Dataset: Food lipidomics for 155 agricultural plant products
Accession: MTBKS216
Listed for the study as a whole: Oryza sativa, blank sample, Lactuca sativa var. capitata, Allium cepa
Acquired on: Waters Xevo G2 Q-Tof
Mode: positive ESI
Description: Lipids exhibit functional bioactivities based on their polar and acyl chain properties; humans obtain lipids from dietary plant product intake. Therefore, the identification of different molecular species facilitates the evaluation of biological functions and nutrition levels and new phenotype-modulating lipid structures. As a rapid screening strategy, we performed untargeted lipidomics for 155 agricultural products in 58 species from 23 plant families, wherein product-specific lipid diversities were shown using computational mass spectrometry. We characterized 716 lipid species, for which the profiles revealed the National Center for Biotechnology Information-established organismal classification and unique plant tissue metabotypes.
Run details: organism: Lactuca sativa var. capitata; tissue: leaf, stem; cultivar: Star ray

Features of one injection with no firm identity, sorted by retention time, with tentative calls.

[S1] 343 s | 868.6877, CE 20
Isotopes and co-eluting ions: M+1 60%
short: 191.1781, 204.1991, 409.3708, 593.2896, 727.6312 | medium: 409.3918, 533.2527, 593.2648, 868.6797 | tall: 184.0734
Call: A weak lead: PC 42:3, C50H94NO8P, [M+H]+. A better scan would help confirm this. (p = 0.67).
Peak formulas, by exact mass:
868.6797: C50H95NO8P+ (precursor)
191.1781: C14H23+
184.0734: C5H15NO4P+

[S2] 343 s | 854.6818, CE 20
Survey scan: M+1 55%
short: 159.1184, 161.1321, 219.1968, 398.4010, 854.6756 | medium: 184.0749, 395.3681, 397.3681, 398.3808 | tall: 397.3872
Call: Best ion formula, uncertain: C53H92NO7+. (p = 0.75).
Peak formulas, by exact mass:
398.4010: C25H52NO2+
398.3808: C28H48N+
397.3872: C29H49+
397.3681: C25H49O3+
395.3681: C29H47+
219.1968: C12H27O3+
184.0749: C12H10NO+
161.1321: C12H17+
159.1184: C12H15+

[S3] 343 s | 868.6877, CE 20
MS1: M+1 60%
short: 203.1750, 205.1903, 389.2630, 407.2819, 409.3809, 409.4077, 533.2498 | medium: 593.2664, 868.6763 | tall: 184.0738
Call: A weak lead: PC 42:3, C50H94NO8P, [M+H]+. A better scan would help confirm this. (p = 0.66).
Peak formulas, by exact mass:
868.6763: C50H95NO8P+ (precursor)
409.4077: C27H53O2+
409.3809: C30H49+

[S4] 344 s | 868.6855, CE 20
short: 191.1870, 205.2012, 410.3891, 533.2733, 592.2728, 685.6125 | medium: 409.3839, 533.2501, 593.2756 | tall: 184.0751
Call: A weak lead: PC 42:3, C50H94NO8P, [M+H]+. A better scan would help confirm this. (p = 0.67).
Peak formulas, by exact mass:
409.3839: C30H49+

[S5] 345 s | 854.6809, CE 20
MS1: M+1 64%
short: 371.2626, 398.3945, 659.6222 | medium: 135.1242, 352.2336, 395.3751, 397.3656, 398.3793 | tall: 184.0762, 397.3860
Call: Formula: undetermined. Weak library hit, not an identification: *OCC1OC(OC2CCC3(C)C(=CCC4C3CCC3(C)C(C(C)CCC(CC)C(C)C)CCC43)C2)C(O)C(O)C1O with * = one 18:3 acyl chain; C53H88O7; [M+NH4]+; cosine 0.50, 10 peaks.

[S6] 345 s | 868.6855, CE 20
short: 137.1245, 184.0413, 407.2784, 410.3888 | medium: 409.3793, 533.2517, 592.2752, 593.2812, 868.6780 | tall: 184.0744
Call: A weak lead: PC 42:3, C50H94NO8P, [M+H]+. A better scan would help confirm this. (p = 0.66).
Peak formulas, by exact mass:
868.6780: C50H95NO8P+ (precursor)
409.3793: C30H49+
407.2784: C24H39O5+
184.0413: C11H6NO2+

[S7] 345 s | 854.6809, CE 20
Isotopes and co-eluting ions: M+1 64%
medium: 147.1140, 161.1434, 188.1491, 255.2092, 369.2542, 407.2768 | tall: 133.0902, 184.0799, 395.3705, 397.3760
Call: Ion formula C53H92NO7+; adduct and structure open. A better scan would help confirm this. (p = 0.94).
Peak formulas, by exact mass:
395.3705: C29H47+
369.2542: C28H33+
255.2092: C19H27+
184.0799: C5H14NO6+

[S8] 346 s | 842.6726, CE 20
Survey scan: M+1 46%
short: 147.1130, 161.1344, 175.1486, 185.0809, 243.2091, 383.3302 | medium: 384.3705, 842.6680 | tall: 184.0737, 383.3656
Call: Ion C48H93NO8P+, likely [M+H]+ of C48H92NO8P; structure open. A better scan would help confirm this. (p = 0.92).
Peak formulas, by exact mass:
842.6680: C48H93NO8P+ (precursor)
383.3656: C28H47+
383.3302: C27H43O+
185.0809: C9H13O4+
175.1486: C13H19+

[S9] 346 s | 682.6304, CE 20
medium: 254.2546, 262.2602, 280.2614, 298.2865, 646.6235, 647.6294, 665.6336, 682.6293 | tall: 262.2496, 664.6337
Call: Ion formula C42H84NO5+; adduct and structure open. A better scan would help confirm this. Some main peaks are unassigned, so the spectrum may be mixed.

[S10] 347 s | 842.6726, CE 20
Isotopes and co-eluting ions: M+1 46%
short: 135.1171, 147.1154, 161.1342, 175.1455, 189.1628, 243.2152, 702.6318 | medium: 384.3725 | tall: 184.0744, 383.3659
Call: Ion C48H93NO8P+, likely [M+H]+ of C48H92NO8P; structure open. Class: Glycerophospholipids. A better scan would help confirm this. (p = 0.83).
Peak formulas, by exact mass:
383.3659: C28H47+
189.1628: C14H21+
161.1342: C12H17+
135.1171: C10H15+

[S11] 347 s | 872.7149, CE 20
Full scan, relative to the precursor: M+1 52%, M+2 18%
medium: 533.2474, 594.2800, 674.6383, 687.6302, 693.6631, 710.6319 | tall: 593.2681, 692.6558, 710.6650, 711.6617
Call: Probably HexCer 44:1;O4, C50H97NO10, as [M+H]+. (p = 0.75).
Peak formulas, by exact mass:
711.6617: C48H87O3+
710.6650: C44H88NO5+
710.6319: C43H84NO6+
692.6558: C44H86NO4+

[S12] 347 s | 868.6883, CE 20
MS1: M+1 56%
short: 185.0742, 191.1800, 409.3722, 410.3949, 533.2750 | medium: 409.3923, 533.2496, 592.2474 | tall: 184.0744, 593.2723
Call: Ion C50H95NO8P+, likely [M+H]+ of C50H94NO8P; structure open. A better scan would help confirm this. (p = 0.82).
Peak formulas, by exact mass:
191.1800: C14H23+

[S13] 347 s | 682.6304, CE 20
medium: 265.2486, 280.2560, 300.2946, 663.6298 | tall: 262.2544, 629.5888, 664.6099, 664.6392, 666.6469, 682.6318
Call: Ion formula C42H84NO5+; adduct and structure open. A better scan would help confirm this.

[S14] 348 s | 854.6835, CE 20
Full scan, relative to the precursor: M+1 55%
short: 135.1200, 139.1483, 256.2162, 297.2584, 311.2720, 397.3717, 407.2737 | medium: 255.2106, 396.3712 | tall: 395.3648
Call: [M+NH4]+ of C53H88O7; a weak lead is CCCCCCC=CCC=CCCCCCCCC(=O)OCC1OC(OC2CCC3(C)C(=CCC4C3CCC3(C)C(C(C)C=CC(C)C(C)C)CCC43)C2)C(O)C(O)C1O or something close to it. (p = 0.52).
Chance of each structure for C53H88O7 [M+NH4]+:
C=C(C)C(CC)CCC(C)C1CCC2C3CC=C4CC(OC5OC(COC(=O)CCCCCCCC=CCC=CCCCCC)C(O)C(O)C5O)CCC4(C)C3CCC12C: 10%
CCCCCCC=CCC=CCCCCCCCC(=O)OCC1OC(OC2CCC3(C)C(=CCC4C3CCC3(C)C(C(C)C=CC(C)C(C)C)CCC43)C2)C(O)C(O)C1O: 6%
not listed: 84%
Peak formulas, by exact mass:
407.2737: C31H35+
395.3648: C29H47+
311.2720: C23H35+
297.2584: C22H33+
255.2106: C19H27+
139.1483: C10H19+

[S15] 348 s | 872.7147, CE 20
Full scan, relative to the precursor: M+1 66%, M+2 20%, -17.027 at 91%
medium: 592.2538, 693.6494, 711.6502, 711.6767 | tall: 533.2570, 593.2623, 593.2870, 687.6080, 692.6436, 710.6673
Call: Ion C50H98NO10+, likely [M+H]+ of C50H97NO10; structure open. A better scan would help confirm this. (p = 0.86).
Peak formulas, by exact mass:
711.6502: C44H87O6+
710.6673: C44H88NO5+
687.6080: C41H83O7+

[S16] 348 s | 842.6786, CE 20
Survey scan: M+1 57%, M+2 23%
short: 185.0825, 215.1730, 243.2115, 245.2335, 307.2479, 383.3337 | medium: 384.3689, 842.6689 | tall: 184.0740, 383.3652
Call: Formula: undetermined. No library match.

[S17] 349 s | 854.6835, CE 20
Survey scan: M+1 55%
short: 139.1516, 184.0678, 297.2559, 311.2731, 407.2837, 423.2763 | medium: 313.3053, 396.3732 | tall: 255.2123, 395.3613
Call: Ion formula C53H92NO7+; adduct and structure open. Some main peaks are unassigned, so the spectrum may be mixed.

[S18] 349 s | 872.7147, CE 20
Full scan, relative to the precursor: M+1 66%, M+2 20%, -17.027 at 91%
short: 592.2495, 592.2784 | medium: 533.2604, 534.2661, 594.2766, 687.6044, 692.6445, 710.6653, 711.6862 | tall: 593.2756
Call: Ion formula C50H98NO10+; adduct and structure open. A better scan would help confirm this.

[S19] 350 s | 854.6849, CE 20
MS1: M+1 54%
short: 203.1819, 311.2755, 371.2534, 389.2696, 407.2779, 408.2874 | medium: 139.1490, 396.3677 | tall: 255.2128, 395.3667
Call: [M+NH4]+ of C53H88O7; a weak lead is CCCCCCC=CCC=CCCCCCCCC(=O)OCC1OC(OC2CCC3(C)C(=CCC4C3CCC3(C)C(C(C)C=CC(C)C(C)C)CCC43)C2)C(O)C(O)C1O or something close to it. (p = 0.52).
Chance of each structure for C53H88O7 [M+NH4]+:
C=C(C)C(CC)CCC(C)C1CCC2C3CC=C4CC(OC5OC(COC(=O)CCCCCCCC=CCC=CCCCCC)C(O)C(O)C5O)CCC4(C)C3CCC12C: 10%
CCCCCCC=CCC=CCCCCCCCC(=O)OCC1OC(OC2CCC3(C)C(=CCC4C3CCC3(C)C(C(C)C=CC(C)C(C)C)CCC43)C2)C(O)C(O)C1O: 6%
not listed: 84%
Peak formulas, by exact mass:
408.2874: C27H38NO2+
395.3667: C29H47+
389.2696: C24H37O4+
311.2755: C23H35+
255.2128: C19H27+
139.1490: C10H19+

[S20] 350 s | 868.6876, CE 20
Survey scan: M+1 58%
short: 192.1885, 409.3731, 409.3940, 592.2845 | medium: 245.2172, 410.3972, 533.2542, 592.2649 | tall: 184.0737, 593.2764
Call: A weak lead: PC 42:3, C50H94NO8P, [M+H]+. A better scan would help confirm this. (p = 0.66).
Peak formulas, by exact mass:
410.3972: C26H52NO2+

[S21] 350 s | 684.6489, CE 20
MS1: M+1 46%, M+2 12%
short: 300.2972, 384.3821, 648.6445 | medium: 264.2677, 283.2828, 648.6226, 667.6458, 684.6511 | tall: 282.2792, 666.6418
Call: A weak lead: Cer 42:0;O4, C42H85NO5, [M+H]+. (p = 0.51).
Peak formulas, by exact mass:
684.6511: C42H86NO5+ (precursor)
666.6418: C42H84NO4+ (loss of H2O)
648.6226: C42H82NO3+ (loss of 2 H2O)
384.3821: C24H50NO2+
282.2792: C18H36NO+
264.2677: C18H34N+

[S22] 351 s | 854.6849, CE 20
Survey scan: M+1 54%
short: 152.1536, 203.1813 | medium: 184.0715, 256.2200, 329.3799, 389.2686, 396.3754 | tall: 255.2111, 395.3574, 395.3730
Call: Formula: undetermined. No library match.

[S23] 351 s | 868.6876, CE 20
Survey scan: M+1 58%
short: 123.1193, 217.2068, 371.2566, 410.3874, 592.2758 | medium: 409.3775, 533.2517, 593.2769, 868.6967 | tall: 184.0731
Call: A weak lead: PC 42:3, C50H94NO8P, [M+H]+. A better scan would help confirm this. (p = 0.65).
Peak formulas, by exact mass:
184.0731: C5H15NO4P+

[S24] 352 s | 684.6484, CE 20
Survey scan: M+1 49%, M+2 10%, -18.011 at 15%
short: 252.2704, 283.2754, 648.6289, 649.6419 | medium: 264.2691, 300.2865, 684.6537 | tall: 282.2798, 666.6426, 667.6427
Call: A weak lead: Cer 42:0;O4, C42H85NO5, [M+H]+. (p = 0.51).
Peak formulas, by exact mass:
684.6537: C42H86NO5+ (precursor)
666.6426: C42H84NO4+ (loss of H2O)
648.6289: C42H82NO3+ (loss of 2 H2O)
300.2865: C18H38NO2+
282.2798: C18H36NO+
264.2691: C18H34N+
252.2704: C17H34N+

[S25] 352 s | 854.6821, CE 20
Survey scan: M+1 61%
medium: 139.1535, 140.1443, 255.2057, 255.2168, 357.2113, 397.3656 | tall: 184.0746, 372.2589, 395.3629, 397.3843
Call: Small ions: 140.1443 C9H18N+. Formula: undetermined. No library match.

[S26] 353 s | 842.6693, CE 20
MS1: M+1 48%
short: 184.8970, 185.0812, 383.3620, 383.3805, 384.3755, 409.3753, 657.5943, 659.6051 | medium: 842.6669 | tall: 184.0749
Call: Best ion formula, uncertain: C48H93NO8P+. (p = 0.58)

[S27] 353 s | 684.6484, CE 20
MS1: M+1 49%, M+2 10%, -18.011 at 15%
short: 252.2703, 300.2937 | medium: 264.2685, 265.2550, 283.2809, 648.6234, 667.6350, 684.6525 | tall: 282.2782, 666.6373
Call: Ion C42H86NO5+, likely [M+H]+ of C42H85NO5; structure open. (p = 0.96).
Peak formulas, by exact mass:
684.6525: C42H86NO5+ (precursor)
666.6373: C42H84NO4+ (loss of H2O)
648.6234: C42H82NO3+ (loss of 2 H2O)
282.2782: C18H36NO+
265.2550: C18H33O+
264.2685: C18H34N+
252.2703: C17H34N+

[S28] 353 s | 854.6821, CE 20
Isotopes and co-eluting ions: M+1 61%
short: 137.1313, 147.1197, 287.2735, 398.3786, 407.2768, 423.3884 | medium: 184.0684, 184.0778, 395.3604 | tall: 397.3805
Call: Ion C53H92NO7+, likely [M+NH4]+ of C53H88O7; structure open. (p = 0.75).
Chance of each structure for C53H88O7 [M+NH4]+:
CCC=CCC=CCC=CCCCCCCCC(=O)OCC1OC(OC2CCC3(C)C(=CCC4C3CCC3(C)C(C(C)CCC(CC)C(C)C)CCC43)C2)C(O)C(O)C1O: 6%
CCCCCCC=CCC=CCCCCCCCC(=O)OCC1OC(OC2CCC3(C)C(=CCC4C3CCC3(C)C(C(C)C=CC(C)C(C)C)CCC43)C2)C(O)C(O)C1O: 4%
not listed: 90%
Peak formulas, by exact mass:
398.3786: C28H48N+
397.3805: C29H49+
287.2735: C21H35+
184.0778: C12H10NO+
137.1313: C10H17+

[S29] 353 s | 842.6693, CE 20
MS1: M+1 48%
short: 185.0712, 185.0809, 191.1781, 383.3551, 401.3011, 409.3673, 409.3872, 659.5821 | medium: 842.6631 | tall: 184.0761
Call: Ion C48H93NO8P+, likely [M+H]+ of C48H92NO8P; structure open. A better scan would help confirm this. (p = 0.92).
Peak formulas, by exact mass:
842.6631: C48H93NO8P+ (precursor)
409.3872: C30H49+
409.3673: C26H49O3+
191.1781: C14H23+
184.0761: C12H10NO+

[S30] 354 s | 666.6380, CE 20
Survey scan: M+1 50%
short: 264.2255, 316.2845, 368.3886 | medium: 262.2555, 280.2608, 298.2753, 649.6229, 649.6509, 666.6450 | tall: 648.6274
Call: A weak lead: Cer 42:1;O3, C42H83NO4, [M+H]+. (p = 0.52).
Peak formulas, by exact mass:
666.6450: C42H84NO4+ (precursor)
648.6274: C42H82NO3+ (loss of H2O)
368.3886: C24H50NO+
316.2845: C18H38NO3+
298.2753: C18H36NO2+
280.2608: C18H34NO+
262.2555: C18H32N+
